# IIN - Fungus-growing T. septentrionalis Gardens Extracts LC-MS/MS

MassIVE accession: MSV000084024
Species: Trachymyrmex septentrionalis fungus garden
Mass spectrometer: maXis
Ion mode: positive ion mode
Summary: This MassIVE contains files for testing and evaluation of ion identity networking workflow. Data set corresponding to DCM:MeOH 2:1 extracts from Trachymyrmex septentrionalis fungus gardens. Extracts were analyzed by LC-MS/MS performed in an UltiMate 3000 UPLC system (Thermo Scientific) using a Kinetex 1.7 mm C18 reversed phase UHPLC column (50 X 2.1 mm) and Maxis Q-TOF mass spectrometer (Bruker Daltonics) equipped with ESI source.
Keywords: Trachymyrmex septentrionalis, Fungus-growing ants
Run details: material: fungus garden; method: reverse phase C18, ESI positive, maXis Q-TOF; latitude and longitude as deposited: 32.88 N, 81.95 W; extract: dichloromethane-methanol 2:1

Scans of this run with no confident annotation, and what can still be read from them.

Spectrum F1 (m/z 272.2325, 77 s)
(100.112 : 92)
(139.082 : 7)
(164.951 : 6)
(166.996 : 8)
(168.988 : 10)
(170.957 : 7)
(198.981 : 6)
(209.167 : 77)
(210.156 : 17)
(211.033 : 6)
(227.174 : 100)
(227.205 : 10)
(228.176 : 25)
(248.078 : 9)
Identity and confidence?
Neutral losses: C2H7N to 227.174. Small ions: 100.112 C6H14N+.

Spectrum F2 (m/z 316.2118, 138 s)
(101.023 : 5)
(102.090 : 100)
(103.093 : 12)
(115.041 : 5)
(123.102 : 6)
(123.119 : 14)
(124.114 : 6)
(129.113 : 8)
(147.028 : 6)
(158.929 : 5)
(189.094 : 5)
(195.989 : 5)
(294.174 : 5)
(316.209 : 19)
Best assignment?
C16H30NO5+; most likely C16H29NO5 as [M+H]+. No structure assigned. This scan alone may not settle the call. Estimated probability 0.85.
Fragment ions: 101.023: C4H5O3+ | 102.090: C5H12NO+ | 147.028: C5H7O5+ loss of C11H23N | 316.209: precursor
Candidates for C16H29NO5 [M+H]+, with the chance of each: 0.09 COC(=O)CCC(=O)OCCN1C(C)(C)CC(O)CC1(C)C | 0.03 CC1(C)CC(OC(=O)CCCC(=O)O)CC(C)(C)N1CCO (in silico) | 0.88 not listed

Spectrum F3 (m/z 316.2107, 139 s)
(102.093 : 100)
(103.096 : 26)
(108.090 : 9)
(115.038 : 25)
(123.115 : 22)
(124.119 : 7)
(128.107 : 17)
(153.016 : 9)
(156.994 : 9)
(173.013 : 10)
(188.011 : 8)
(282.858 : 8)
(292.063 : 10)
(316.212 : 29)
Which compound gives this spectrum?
C16H30NO5+; most likely C16H29NO5 as [M+H]+. No structure assigned. This scan alone may not settle the call. Estimated probability 0.83.
Fragment ions: 102.093: C5H12NO+ | 115.038: C5H7O3+ | 123.115: C9H15+ loss of C7H15NO5 | 128.107: C7H14NO+ loss of C9H16O4 | 316.212: precursor
Candidates for C16H29NO5 [M+H]+, with the chance of each: 0.17 COC(=O)CCC(=O)OCCN1C(C)(C)CC(O)CC1(C)C | 0.04 COC(=O)CCC(=O)OC1CC(C)(C)N(CCO)C(C)(C)C1 (in silico) | 0.79 not listed

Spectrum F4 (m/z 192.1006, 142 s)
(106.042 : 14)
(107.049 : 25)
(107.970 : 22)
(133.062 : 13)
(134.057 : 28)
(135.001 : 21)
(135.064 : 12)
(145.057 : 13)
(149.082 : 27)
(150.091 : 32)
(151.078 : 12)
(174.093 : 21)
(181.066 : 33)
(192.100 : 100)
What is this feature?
Ion formula C11H14NO2+; adduct and structure open. This scan alone may not settle the call.

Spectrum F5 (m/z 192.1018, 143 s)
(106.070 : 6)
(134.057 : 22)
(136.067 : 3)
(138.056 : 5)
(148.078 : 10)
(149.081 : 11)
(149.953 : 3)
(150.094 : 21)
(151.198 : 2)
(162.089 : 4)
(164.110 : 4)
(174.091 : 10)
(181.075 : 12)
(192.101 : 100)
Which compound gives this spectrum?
Ion formula C11H14NO2+; adduct and structure open.

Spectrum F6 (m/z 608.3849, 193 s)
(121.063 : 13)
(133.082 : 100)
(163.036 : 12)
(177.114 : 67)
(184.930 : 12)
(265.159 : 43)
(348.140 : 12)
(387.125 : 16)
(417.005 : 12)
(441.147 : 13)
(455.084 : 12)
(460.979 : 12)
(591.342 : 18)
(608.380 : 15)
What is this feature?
Tentative composition C26H58NO14+. Much of the strong signal is not assigned to this ion.

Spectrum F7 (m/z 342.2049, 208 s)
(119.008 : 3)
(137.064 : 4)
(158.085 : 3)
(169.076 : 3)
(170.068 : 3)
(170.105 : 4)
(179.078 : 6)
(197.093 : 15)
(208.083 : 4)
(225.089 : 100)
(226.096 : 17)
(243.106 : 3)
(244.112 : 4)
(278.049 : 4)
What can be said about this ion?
Tentative composition C21H28NO3+. This scan alone may not settle the call. Estimated probability 0.84.
Fragment ions: 225.089: C15H13O2+ loss of C6H15NO | 244.112: C18H14N+ loss of C3H14O3

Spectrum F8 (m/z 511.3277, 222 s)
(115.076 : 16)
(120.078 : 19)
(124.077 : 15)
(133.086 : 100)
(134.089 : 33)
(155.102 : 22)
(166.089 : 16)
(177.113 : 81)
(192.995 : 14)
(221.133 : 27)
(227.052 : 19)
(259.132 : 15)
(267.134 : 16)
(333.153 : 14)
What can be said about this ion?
Small ions: 124.077 C7H10NO+.

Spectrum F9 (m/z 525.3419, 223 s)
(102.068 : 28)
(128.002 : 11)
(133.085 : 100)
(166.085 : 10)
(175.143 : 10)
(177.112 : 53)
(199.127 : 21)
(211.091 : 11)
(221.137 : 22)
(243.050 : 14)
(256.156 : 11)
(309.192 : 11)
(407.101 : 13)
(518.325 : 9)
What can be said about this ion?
Tentative composition C29H49O8+. Estimated probability 0.73.
Fragment ions: 243.050: C10H11O7+ | 309.192: C14H29O7+

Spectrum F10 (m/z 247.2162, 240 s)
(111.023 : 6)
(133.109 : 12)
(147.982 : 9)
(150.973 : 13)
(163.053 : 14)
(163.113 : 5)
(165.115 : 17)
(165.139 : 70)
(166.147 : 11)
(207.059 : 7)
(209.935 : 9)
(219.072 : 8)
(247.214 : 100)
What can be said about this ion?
Small ions: 165.139 C10H17N2+. Ranked ion formulas (unconfirmed): C16H27N2+ 0.29.

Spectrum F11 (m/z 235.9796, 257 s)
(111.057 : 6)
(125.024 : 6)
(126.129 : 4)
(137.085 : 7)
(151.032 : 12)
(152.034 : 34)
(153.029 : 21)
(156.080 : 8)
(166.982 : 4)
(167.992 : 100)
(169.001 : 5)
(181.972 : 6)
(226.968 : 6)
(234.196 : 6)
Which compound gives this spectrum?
[M+Na]+ of C8H7NO2S2; best candidate, uncertain: methyl 1,3-benzothiazole-2-sulfinate, COS(=O)c1nc2ccccc2s1. This ion alone may not settle the call. Estimated probability 0.51.

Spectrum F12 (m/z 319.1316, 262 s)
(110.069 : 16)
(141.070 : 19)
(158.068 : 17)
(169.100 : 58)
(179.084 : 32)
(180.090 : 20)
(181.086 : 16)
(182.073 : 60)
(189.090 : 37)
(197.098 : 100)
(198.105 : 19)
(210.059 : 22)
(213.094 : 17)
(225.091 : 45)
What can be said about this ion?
Tentative composition C21H19O3+. This scan alone may not settle the call.

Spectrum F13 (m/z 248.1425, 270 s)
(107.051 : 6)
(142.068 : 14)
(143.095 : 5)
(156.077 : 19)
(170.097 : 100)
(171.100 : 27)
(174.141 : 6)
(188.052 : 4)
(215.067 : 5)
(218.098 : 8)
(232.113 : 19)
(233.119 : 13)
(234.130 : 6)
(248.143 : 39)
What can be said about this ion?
C18H18N+; most likely C18H17N as [M+H]+. No structure assigned. This scan alone may not settle the call. Estimated probability 0.91.
Fragment ions: 170.097: C12H12N+ loss of C6H6 | 232.113: C17H14N+ loss of CH4 | 248.143: precursor

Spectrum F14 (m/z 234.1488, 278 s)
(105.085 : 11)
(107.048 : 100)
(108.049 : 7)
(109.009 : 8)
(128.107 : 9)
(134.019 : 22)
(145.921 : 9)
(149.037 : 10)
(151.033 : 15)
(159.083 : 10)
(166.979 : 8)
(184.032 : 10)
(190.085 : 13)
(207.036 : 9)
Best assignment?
Tentative composition C14H20NO2+. Estimated probability 0.75.
Fragment ions: 107.048: C7H7O+ loss of C7H13NO | 128.107: C7H14NO+ loss of C7H6O | 190.085: C11H12NO2+ loss of C3H8

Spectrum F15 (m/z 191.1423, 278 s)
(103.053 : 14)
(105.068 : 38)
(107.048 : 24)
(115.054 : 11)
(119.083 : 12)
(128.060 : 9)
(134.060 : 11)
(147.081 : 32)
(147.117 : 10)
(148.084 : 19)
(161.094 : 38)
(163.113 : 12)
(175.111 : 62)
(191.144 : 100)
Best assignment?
Tentative composition C13H19O+. The call may need more than this one scan.

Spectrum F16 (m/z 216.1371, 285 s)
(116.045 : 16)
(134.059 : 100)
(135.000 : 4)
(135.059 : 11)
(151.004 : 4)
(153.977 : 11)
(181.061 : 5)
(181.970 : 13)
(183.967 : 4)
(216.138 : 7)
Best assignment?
Ranked ion formulas (unconfirmed): C14H18NO+ 0.19.

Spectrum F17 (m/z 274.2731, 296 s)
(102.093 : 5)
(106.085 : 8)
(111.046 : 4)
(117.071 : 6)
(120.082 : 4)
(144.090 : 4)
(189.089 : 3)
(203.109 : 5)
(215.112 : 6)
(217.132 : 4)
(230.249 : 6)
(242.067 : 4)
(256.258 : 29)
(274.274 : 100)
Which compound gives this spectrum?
Tentative composition C16H36NO2+.

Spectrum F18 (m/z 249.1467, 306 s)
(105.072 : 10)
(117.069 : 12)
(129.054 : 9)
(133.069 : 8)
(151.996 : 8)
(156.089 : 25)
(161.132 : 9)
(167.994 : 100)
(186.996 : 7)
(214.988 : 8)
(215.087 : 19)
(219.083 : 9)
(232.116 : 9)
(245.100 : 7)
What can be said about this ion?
Tentative composition C15H21O3+. This scan alone may not settle the call. Much of the strong signal is not assigned to this ion.

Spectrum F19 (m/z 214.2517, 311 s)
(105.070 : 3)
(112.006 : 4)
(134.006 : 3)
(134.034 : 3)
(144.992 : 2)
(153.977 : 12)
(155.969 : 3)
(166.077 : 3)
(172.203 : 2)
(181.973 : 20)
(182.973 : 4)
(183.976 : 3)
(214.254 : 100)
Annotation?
Tentative composition C14H32N+. This scan alone may not settle the call.

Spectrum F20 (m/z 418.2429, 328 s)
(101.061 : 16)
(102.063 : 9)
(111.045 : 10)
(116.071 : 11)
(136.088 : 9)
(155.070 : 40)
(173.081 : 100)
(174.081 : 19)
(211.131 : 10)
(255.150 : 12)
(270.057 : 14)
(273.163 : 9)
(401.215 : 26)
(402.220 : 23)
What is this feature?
Neutral losses: NH3 to 401.215. Small ions: 116.071 C5H10NO2+.

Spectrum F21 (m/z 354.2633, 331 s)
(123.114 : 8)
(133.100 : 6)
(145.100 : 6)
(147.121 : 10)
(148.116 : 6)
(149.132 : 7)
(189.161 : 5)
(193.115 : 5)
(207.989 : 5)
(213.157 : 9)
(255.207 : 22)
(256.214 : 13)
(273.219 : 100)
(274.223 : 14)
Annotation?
C20H36NO4+; most likely C20H32O4 as [M+NH4]+. No structure assigned. Estimated probability 0.79.
Fragment ions: 133.100: C10H13+ | 145.100: C11H13+ | 149.132: C11H17+ | 273.219: C19H29O+ loss of CH7NO3

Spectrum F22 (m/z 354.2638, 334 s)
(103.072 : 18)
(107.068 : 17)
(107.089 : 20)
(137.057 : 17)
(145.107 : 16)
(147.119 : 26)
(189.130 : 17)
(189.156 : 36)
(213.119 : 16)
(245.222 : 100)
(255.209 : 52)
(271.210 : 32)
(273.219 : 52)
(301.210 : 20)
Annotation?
Tentative composition C20H36NO4+. Much of the strong signal is not assigned to this ion.

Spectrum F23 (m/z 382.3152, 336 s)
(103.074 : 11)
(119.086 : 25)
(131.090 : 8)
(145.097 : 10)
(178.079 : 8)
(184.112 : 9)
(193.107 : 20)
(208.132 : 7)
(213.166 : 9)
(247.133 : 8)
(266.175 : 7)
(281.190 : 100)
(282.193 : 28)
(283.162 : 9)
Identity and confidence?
Small ions: 119.086 C9H11+.

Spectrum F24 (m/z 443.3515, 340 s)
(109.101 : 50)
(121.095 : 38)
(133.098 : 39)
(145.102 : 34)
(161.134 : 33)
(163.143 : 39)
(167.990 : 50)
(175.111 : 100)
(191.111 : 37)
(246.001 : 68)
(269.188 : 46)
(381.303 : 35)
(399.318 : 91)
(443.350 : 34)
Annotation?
Ion formula C29H47O3+; adduct and structure open. Much of the strong signal is not assigned to this ion.

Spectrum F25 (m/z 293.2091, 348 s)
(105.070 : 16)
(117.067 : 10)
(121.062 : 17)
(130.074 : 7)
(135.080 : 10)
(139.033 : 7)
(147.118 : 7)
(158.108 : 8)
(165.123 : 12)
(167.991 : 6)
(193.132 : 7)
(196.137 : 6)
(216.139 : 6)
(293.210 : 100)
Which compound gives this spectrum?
Ranked ion formulas (unconfirmed): C13H29N2O5+ 0.27.

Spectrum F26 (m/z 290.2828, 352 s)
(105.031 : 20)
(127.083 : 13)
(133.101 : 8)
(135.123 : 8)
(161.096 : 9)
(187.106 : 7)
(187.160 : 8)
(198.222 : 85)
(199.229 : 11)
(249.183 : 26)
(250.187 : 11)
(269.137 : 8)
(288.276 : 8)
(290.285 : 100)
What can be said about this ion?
Tentative composition C20H36N+. Class: Benzene and substituted derivatives. Estimated probability 0.73.
Fragment ions: 133.101: C10H13+ loss of C10H23N | 198.222: C13H28N+ loss of C7H8 | 290.285: precursor

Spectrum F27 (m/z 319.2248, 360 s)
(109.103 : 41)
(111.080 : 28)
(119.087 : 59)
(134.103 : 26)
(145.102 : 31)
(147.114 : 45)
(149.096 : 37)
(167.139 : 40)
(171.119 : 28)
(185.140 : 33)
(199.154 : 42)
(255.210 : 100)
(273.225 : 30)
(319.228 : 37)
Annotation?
Ion formula C20H31O3+; adduct and structure open. Much of the strong signal is not assigned to this ion.

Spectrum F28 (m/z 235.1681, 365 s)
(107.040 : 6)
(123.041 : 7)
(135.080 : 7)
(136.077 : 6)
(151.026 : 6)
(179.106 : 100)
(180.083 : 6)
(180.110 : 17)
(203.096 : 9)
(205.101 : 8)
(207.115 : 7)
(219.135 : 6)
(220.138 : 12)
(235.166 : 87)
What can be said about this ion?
Neutral losses: C4H8 to 179.106.

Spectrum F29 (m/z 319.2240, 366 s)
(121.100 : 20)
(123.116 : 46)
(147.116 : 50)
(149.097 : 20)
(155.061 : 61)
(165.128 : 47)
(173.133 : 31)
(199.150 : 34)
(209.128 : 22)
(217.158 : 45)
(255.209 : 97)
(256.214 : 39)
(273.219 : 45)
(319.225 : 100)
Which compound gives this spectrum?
Tentative composition C20H31O3+. Estimated probability 0.69.
Fragment ions: 121.100: C9H13+ loss of C11H18O3 | 123.116: C9H15+ loss of C11H16O3 | 147.116: C11H15+ loss of C9H16O3 | 149.097: C10H13O+ loss of C10H18O2 | 165.128: C11H17O+ loss of C9H14O2 | 173.133: C13H17+ loss of C7H14O3 | 217.158: C15H21O+ loss of C5H10O2 | 255.209: C19H27+ loss of CH2O2 + H2O | 273.219: C19H29O+ loss of CH2O2 | 319.225: precursor
